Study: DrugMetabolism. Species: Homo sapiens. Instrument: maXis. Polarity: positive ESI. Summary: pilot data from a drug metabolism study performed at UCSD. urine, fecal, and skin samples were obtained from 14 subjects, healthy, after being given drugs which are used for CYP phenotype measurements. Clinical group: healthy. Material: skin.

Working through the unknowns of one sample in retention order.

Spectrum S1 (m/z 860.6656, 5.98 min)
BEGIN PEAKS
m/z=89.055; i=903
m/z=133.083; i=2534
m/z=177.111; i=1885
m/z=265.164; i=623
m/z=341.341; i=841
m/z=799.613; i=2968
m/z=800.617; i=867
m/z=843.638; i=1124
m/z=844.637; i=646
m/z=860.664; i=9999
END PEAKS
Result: Losses from the precursor: NH3 to 843.638. Tentative composition C44H94NO14+. Likely class: Organooxygen compounds. Confidence 0.87.

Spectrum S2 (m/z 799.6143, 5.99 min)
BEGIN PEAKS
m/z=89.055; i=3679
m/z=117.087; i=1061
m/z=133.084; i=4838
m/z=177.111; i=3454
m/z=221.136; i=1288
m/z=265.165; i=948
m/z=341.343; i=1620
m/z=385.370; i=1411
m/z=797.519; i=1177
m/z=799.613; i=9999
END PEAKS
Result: Fragments: 341.343 C22H45O2+, 221.136 C10H21O5+, 177.111 C8H17O4+, 133.084 C6H13O3+. Tentative composition C42H87O13+. Confidence 0.56.
Possible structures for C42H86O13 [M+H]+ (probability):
38% CCCCCCCCCCCCCCCCCCOCCOCCOCCOCCOCCOCCOCCOCCOCCOCCOCCOCCO
62% not listed

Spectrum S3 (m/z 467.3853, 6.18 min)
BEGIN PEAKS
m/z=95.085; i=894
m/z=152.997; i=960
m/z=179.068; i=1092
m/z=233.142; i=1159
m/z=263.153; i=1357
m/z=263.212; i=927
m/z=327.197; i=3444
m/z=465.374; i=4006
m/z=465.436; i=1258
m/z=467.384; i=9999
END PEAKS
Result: The ion is C30H52NaO2+. Another ion of the same compound would help confirm this.

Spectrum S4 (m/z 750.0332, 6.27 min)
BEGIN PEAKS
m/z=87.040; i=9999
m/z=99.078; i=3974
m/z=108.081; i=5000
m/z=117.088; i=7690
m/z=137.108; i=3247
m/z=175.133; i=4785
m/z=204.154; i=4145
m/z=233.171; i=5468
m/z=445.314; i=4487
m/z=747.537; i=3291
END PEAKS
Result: Fragments with one fitting formula: 137.108 C8H13N2+, 108.081 C7H10N+.

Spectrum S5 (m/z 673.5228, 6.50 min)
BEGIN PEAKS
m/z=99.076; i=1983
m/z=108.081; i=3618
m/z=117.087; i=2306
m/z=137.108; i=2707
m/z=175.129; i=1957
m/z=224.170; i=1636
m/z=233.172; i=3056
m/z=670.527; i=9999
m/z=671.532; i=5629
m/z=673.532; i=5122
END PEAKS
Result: Fragments with one fitting formula: 137.108 C8H13N2+, 108.081 C7H10N+.

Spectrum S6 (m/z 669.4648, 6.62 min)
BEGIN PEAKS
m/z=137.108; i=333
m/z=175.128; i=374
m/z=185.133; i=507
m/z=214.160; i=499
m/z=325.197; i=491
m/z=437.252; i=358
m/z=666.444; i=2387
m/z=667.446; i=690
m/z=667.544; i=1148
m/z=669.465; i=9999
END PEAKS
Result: Fragments with one fitting formula: 137.108 C8H13N2+.

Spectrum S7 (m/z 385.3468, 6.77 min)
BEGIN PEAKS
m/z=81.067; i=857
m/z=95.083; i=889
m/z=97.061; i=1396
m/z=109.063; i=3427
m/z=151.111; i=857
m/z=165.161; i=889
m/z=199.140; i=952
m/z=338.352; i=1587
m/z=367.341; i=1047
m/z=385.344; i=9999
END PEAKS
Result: Peaks explained: 151.111 C10H15O+, 109.063 C7H9O+, 95.083 C7H11+. Tentative composition C27H45O+.

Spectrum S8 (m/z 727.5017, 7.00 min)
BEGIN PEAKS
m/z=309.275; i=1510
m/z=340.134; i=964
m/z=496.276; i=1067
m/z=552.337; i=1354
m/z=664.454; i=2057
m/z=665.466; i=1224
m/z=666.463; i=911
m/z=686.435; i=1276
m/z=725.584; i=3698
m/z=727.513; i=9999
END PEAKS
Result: No confident match or formula.

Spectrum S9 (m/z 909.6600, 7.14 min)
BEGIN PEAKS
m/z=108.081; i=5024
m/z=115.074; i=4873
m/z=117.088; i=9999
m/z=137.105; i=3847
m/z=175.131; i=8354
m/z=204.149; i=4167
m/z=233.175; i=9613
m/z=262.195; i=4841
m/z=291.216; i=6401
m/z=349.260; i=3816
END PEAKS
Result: Fragments with one fitting formula: 108.081 C7H10N+.

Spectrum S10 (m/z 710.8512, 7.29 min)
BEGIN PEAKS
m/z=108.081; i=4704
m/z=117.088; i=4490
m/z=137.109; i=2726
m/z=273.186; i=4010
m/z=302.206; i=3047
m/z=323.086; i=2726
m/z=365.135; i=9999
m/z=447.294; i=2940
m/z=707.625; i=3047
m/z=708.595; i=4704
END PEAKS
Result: Fragments with one fitting formula: 108.081 C7H10N+.

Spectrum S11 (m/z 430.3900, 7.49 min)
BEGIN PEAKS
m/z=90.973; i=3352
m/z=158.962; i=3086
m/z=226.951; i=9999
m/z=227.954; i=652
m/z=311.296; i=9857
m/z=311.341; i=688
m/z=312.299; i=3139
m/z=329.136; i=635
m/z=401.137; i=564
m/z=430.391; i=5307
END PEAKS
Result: The ion is C25H52NO4+. A better scan would help confirm this. Some main peaks are unassigned, so the spectrum may be mixed.

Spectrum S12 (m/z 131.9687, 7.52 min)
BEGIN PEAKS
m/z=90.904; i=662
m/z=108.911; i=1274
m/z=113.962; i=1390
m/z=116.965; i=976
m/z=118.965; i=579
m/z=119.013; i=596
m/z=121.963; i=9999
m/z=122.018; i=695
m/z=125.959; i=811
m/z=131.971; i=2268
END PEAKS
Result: Likely inorganic or metal-containing ion. A better scan would help confirm this. Confidence 0.68.
